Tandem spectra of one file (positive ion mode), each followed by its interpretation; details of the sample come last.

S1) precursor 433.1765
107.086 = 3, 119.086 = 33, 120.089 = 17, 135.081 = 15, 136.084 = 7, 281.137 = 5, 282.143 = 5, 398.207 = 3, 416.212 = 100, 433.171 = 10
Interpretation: Low-mass fragments fit 135.081 C9H11O+, 119.086 C9H11+. No formula scored well. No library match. RT 1.0 min.

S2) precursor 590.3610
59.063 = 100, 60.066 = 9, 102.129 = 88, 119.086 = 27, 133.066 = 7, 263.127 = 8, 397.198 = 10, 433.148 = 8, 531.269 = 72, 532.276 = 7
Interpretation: Low-mass fragments fit 119.086 C9H11+, 102.129 C6H16N+. No formula scored well. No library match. RT 2.1 min.

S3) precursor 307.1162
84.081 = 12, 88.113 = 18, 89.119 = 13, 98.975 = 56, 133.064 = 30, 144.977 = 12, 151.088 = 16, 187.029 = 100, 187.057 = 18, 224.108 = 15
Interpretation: Low-mass fragments fit 88.113 C5H14N+, 84.081 C5H10N+. No formula scored well. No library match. RT 2.8 min.

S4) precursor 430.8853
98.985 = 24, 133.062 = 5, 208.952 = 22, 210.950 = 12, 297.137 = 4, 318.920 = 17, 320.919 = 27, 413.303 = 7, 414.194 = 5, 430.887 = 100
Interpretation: Reads as inorganic or metal-containing ion. Confidence 0.80. RT 0.7 min.

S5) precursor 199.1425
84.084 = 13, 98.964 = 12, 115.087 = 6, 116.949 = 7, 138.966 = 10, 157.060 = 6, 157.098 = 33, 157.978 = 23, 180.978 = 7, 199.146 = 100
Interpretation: Precursor loses C3H6 to 157.098. No formula scored well. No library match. RT 3.4 min.

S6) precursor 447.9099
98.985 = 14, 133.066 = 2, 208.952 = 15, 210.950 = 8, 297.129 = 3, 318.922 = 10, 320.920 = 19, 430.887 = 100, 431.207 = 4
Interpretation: Reads as inorganic or metal-containing ion. Confidence 0.80. RT 0.7 min.

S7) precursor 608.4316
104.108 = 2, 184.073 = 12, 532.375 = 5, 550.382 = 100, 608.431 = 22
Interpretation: Tentative composition C29H63NNaO10+. Another ion of the same compound would help confirm this. Some main peaks are unassigned, so the spectrum may be mixed. RT 2.5 min.

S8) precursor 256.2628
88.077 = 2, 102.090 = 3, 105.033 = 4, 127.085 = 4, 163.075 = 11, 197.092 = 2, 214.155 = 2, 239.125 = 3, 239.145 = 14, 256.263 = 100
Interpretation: Tentative composition C16H34NO+. RT 2.5 min.

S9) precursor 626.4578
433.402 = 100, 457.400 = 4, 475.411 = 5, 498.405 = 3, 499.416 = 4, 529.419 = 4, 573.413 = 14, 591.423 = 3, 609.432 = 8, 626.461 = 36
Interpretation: Ion C35H64NO8+, likely [M+NH4]+ of C35H60O8; structure open. Confidence 0.82. RT 4.5 min.
Peaks:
- 433.402 = C29H53O2+ (loss of C6H11NO6)
- 499.416 = C33H55O3+ (loss of C2H9NO5)
- 573.413 = C35H57O6+ (loss of 2 H2O + NH3)
- 626.461 = precursor
Structure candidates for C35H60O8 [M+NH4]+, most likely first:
- CCCCCCCCCCCCCCCCCCCCCCCc1cc(O)cc(OC2OC(C(=O)O)C(O)C(O)C2O)c1 (in silico): 0.14
- CCCCCCCCCCCCCCCCCCCCCc1cc(OC)c(C)c(OC2OC(C(=O)O)C(O)C(O)C2O)c1 (in silico): 0.03
- something else: 0.83

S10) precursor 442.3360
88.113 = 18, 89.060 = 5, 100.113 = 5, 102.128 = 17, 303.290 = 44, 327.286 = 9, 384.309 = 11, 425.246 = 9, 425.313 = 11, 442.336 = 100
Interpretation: Precursor loses NH3 to 425.313. Low-mass fragments fit 102.128 C6H16N+, 89.060 C4H9O2+. No formula scored well. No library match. RT 4.0 min.

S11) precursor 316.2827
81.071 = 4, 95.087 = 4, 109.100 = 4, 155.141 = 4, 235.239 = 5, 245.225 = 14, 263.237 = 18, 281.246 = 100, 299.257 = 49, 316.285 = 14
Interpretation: Tentative composition C18H38NO3+. Another ion of the same compound would help confirm this. RT 1.1 min.

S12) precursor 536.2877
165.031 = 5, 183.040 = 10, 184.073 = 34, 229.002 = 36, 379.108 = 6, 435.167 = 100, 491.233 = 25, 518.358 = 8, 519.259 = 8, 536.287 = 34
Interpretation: Precursor loses C2H7N to 491.233. No formula scored well. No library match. RT 1.9 min.

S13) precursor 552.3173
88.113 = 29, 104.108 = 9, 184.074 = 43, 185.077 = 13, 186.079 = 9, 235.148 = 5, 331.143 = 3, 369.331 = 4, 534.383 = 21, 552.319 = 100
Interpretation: Low-mass fragments fit 104.108 C5H14NO+, 88.113 C5H14N+. Often a marker: 104.108 (choline); isomers are possible. No formula scored well. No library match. RT 2.5 min.

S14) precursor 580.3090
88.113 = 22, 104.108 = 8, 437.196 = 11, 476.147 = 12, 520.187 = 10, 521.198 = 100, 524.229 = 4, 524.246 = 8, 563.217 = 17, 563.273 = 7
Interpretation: Low-mass fragments fit 104.108 C5H14NO+, 88.113 C5H14N+. No formula scored well. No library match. RT 0.9 min.

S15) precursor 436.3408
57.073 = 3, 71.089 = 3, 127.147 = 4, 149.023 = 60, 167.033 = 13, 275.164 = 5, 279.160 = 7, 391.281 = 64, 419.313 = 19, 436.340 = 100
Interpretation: Tentative composition C26H46NO4+. Another ion of the same compound would help confirm this. RT 4.9 min.

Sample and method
Organism or sample type: Rattus norvegicus
Strain: low capacity runner (LCR)
Method: RP LC-QTOF
Treatment: untrained control
Sex: Male
Time: 14 week of age
Material: plasma
Dataset: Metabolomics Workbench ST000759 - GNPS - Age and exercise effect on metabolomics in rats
